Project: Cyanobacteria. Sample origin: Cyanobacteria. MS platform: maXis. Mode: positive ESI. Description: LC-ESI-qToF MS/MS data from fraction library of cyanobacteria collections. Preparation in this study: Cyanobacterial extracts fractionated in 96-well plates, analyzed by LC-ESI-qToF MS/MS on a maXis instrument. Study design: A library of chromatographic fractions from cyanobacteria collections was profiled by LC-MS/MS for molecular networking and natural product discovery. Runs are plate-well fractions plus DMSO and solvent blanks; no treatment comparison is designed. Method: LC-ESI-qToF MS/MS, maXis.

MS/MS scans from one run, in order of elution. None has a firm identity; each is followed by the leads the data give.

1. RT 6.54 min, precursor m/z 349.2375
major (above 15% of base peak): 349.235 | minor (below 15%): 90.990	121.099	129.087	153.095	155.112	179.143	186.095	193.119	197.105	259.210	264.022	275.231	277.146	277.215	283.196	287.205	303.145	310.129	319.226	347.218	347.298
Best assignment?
Best ion formula, uncertain: C21H33O4+.

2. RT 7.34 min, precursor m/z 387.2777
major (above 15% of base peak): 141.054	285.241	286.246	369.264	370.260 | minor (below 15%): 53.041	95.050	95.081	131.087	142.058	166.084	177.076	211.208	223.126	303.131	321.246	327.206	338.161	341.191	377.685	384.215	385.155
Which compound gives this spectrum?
Best ion formula, uncertain: C21H39O6+.
Annotated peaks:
- 369.264 = C21H37O5+ (loss of H2O)
- 321.246 = C20H33O3+ (loss of CH6O3)
- 285.241 = C17H33O3+
- 211.208 = C14H27O+
- 177.076 = C7H13O5+
- 141.054 = C7H9O3+
- 131.087 = C10H11+
- 95.050 = C6H7O+

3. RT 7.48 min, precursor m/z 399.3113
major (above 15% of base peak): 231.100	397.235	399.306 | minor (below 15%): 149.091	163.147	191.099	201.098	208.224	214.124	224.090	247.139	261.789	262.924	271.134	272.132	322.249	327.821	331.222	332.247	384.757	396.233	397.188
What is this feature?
Best ion formula, uncertain: C21H44NaO5+. Another ion of the same compound would help confirm this.

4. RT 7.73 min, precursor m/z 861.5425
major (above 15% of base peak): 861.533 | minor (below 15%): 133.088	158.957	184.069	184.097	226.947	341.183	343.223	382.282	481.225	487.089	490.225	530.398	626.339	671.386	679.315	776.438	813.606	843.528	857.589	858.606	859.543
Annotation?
Best ion formula, uncertain: C50H79NaO8P+. Another ion of the same compound would help confirm this.

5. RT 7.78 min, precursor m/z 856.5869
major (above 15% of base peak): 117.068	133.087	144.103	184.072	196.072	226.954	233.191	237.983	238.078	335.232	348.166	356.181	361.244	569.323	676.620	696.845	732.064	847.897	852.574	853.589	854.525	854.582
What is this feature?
Tentatively the lipid PC 42:8;O (C50H84NO9P, [M+H-H2O]+).

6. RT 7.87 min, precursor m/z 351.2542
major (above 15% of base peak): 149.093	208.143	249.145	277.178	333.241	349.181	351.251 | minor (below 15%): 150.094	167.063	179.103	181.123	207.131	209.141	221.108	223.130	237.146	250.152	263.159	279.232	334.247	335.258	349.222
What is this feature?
Best ion formula, uncertain: C21H35O4+. A better scan would help confirm this. Some main peaks are unassigned, so the spectrum may be mixed.

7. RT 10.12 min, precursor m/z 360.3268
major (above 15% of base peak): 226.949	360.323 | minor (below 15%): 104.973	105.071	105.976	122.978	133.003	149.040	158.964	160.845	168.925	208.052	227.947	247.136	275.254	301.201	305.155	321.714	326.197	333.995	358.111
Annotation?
Best ion formula, uncertain: C22H43NNaO+. Another ion of the same compound would help confirm this.

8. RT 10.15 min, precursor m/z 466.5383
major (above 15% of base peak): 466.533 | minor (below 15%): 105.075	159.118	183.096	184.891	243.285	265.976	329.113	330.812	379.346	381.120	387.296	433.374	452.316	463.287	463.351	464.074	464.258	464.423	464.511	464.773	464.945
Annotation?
Best ion formula, uncertain: C32H68N+. A better scan would help confirm this.

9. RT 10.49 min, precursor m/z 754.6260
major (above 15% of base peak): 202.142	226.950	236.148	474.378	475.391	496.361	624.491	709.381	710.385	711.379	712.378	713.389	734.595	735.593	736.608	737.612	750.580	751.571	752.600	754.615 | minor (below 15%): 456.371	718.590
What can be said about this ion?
Best ion formula, uncertain: C44H84NO8+. Another ion of the same compound would help confirm this.

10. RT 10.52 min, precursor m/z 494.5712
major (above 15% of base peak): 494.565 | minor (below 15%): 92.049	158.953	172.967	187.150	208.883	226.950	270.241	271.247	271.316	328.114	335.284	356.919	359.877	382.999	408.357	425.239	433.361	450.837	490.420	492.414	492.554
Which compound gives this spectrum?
Best ion formula, uncertain: C34H72N+. A better scan would help confirm this.

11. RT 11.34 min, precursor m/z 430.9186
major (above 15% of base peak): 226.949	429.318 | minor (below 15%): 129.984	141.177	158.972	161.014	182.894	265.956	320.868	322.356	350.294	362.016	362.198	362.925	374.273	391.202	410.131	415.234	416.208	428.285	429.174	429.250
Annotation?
Reads as inorganic or metal-containing ion. A better scan would help confirm this.

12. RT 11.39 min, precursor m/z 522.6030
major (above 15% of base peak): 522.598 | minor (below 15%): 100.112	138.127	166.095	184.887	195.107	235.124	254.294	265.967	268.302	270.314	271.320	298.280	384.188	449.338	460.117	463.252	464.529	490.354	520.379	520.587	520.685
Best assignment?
Best ion formula, uncertain: C36H76N+. A better scan would help confirm this.

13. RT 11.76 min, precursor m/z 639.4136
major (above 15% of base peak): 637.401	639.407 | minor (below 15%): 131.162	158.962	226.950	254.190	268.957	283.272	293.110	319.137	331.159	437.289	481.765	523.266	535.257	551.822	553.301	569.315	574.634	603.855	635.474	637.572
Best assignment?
Best ion formula, uncertain: C33H60NaO10+. A better scan would help confirm this.

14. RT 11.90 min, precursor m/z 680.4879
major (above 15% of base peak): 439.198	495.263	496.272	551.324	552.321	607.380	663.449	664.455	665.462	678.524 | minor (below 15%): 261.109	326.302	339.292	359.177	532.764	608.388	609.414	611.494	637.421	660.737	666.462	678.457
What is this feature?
Best ion formula, uncertain: C42H67NO4P+. A better scan would help confirm this.
Annotated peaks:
- 664.455 = C41H63NO4P+ (loss of CH4)
- 663.449 = C42H64O4P+ (loss of NH3)
- 608.388 = C37H55NO4P+ (loss of C5H12)
- 552.321 = C33H47NO4P+
- 551.324 = C34H48O4P+
- 495.263 = C30H40O4P+

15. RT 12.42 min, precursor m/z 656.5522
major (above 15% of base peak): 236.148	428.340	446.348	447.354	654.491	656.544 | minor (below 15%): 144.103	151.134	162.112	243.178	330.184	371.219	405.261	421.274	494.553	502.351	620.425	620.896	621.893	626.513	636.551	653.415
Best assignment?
Best ion formula, uncertain: C38H74NO7+.
Annotated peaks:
- 656.544 = C38H74NO7+ (precursor)
- 446.348 = C24H48NO6+
- 428.340 = C24H46NO5+
- 236.148 = C10H22NO5+
- 162.112 = C7H16NO3+
- 144.103 = C7H14NO2+

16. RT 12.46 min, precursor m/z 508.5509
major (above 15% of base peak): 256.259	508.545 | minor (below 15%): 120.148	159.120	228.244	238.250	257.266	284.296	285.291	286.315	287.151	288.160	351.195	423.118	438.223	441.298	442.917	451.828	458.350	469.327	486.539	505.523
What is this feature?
Best ion formula, uncertain: C34H70NO+. A better scan would help confirm this.
